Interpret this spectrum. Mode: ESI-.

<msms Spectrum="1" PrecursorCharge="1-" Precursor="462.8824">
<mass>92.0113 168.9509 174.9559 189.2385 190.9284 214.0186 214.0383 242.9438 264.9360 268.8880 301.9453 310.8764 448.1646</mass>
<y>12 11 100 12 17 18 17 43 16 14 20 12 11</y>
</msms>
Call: Likely inorganic or metal-containing ion. Estimated probability 0.80. Eluted at 23.1 min. Energy setting: 25.

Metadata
Sample origin: Homo sapiens
Mass spectrometer: ABI Sciex 6600 TripleTOF
Study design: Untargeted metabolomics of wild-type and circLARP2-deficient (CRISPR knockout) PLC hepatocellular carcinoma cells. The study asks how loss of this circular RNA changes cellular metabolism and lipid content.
Genotype: circLARP2 knockout
Material: Cultured cells
Strain: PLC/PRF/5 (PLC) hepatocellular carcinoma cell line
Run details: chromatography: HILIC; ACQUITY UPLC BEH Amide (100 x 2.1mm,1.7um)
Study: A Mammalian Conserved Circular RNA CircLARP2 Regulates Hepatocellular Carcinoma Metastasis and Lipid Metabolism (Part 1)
